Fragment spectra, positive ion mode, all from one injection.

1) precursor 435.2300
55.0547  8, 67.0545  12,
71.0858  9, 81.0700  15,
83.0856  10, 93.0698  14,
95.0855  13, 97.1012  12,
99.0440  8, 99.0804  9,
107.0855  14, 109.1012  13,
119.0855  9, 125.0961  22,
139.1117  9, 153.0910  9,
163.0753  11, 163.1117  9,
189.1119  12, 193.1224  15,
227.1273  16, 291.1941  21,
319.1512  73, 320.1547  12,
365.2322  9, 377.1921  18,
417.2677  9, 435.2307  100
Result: By mass alone: 119.0855 C9H11+, 109.1012 C8H13+, 107.0855 C8H11+, 97.1012 C7H13+, 95.0855 C7H11+, 93.0698 C7H9+, 83.0856 C6H11+, 81.0700 C6H9+, 71.0858 C5H11+, 67.0545 C5H7+, 55.0547 C4H7+. tR 2.9 min.

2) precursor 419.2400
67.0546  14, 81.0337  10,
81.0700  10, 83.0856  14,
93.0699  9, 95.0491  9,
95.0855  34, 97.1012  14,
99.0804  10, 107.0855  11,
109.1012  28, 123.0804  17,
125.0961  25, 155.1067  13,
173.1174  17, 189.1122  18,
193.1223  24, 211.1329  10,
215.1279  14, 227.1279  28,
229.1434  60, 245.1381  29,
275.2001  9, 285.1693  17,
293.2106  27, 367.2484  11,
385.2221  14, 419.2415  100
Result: By mass alone: 173.1174 C9H17O3+, 109.1012 C8H13+, 107.0855 C8H11+, 97.1012 C7H13+, 95.0855 C7H11+, 93.0699 C7H9+, 83.0856 C6H11+, 81.0700 C6H9+, 81.0337 C5H5O+, 67.0546 C5H7+. Ranked ion formulas (unconfirmed): C22H36NaO6+ (96% of fragment height). tR 2.9 min.

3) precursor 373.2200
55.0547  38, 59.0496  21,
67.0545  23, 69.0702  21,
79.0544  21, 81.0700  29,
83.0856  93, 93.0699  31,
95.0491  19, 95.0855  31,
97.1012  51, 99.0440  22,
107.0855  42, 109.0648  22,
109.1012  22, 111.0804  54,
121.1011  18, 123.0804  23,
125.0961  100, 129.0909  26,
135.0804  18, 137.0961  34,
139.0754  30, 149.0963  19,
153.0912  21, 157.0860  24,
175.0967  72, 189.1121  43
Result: Ion C19H33O7+, likely [M+H]+ of C19H32O7; structure open. tR 2.9 min.
Peak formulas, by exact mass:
- 189.1121 C9H17O4+
- 175.0967 C8H15O4+
- 157.0860 C8H13O3+
- 153.0912 C9H13O2+
- 139.0754 C8H11O2+
- 137.0961 C9H13O+
- 129.0909 C7H13O2+
- 111.0804 C7H11O+
- 109.1012 C8H13+
- 109.0648 C7H9O+
- 107.0855 C8H11+
- 99.0440 C5H7O2+
- 97.1012 C7H13+
- 95.0855 C7H11+
- 95.0491 C6H7O+
- 93.0699 C7H9+
- 83.0856 C6H11+
- 81.0700 C6H9+
- 79.0544 C6H7+
- 69.0702 C5H9+
- 67.0545 C5H7+
- 59.0496 C3H7O+
- 55.0547 C4H7+

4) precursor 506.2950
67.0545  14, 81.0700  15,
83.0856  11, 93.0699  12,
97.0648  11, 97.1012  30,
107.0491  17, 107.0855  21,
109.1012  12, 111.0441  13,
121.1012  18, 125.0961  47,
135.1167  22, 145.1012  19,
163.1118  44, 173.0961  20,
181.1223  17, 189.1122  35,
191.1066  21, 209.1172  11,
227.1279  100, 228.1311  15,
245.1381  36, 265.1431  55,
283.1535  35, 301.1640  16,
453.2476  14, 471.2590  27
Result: Ion C24H44NO10+, likely [M+NH4]+ of C24H40O10; structure open. tR 3.0 min.
Peak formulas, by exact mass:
- 471.2590 C24H39O9+
- 453.2476 C24H37O8+
- 301.1640 C15H25O6+
- 283.1535 C15H23O5+
- 265.1431 C15H21O4+
- 245.1381 C12H21O5+
- 227.1279 C12H19O4+
- 209.1172 C12H17O3+
- 191.1066 C12H15O2+
- 189.1122 C9H17O4+
- 181.1223 C11H17O2+
- 173.0961 C12H13O+
- 163.1118 C11H15O+
- 145.1012 C11H13+
- 135.1167 C10H15+
- 111.0441 C6H7O2+
- 109.1012 C8H13+
- 107.0855 C8H11+
- 107.0491 C7H7O+
- 97.1012 C7H13+
- 97.0648 C6H9O+
- 93.0699 C7H9+
- 83.0856 C6H11+
- 81.0700 C6H9+
- 67.0545 C5H7+

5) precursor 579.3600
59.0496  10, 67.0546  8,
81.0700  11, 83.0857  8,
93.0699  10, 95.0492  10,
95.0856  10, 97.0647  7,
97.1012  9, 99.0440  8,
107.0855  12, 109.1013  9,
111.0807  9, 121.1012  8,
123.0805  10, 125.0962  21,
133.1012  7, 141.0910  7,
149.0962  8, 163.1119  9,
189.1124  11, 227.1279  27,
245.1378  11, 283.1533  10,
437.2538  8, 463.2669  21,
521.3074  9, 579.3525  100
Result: By mass alone: 163.1119 C11H15O+, 111.0807 C7H11O+, 109.1013 C8H13+, 107.0855 C8H11+, 97.1012 C7H13+, 95.0856 C7H11+, 93.0699 C7H9+, 83.0857 C6H11+, 81.0700 C6H9+, 67.0546 C5H7+, 59.0496 C3H7O+. tR 3.0 min.

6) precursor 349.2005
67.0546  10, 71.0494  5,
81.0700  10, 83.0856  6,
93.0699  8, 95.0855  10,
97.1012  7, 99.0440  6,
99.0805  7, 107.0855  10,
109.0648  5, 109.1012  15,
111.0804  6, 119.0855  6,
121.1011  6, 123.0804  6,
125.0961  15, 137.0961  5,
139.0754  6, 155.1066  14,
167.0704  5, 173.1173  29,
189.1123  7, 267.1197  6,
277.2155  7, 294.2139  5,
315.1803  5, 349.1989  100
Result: Ion formula probably C18H30NaO5+. tR 3.0 min.
Peak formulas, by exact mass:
- 349.1989 C18H30NaO5+ (precursor)
- 267.1197 C12H20NaO5+
- 189.1123 C9H17O4+
- 173.1173 C9H17O3+
- 167.0704 C9H11O3+
- 155.1066 C9H15O2+
- 139.0754 C8H11O2+
- 137.0961 C9H13O+
- 119.0855 C9H11+
- 111.0804 C7H11O+
- 109.1012 C8H13+
- 109.0648 C7H9O+
- 107.0855 C8H11+
- 99.0805 C6H11O+
- 99.0440 C5H7O2+
- 97.1012 C7H13+
- 95.0855 C7H11+
- 93.0699 C7H9+
- 83.0856 C6H11+
- 81.0700 C6H9+
- 71.0494 C4H7O+
- 67.0546 C5H7+

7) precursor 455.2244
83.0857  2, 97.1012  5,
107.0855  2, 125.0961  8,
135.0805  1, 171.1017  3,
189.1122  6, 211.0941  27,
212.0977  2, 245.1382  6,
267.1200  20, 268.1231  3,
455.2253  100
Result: Ion formula probably C21H36NaO9+. tR 3.0 min.
Peak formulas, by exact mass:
- 455.2253 C21H36NaO9+ (precursor)
- 267.1200 C12H20NaO5+
- 245.1382 C12H21O5+
- 211.0941 C9H16NaO4+
- 189.1122 C9H17O4+
- 171.1017 C9H15O3+
- 107.0855 C8H11+
- 97.1012 C7H13+
- 83.0857 C6H11+

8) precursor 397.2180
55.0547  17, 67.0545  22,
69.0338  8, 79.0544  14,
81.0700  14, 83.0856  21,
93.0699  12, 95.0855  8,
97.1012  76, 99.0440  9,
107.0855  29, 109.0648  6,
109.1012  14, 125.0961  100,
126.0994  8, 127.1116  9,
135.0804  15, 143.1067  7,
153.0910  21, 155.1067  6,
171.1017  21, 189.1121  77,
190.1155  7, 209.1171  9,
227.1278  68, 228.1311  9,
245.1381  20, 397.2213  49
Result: By mass alone: 109.1012 C8H13+, 107.0855 C8H11+, 97.1012 C7H13+, 95.0855 C7H11+, 93.0699 C7H9+, 83.0856 C6H11+, 81.0700 C6H9+, 79.0544 C6H7+, 69.0338 C4H5O+, 67.0545 C5H7+, 55.0547 C4H7+. tR 3.0 min.

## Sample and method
Organism: Homo sapiens
MS platform: Q Exactive
Study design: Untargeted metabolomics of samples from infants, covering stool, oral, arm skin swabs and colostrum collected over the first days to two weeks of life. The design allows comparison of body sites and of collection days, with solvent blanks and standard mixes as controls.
Sample metadata: material: oral cavity swab; time: day 8; method: C18 reverse phase, positive ESI, Q Exactive; extract: ethanol-water (9:1)
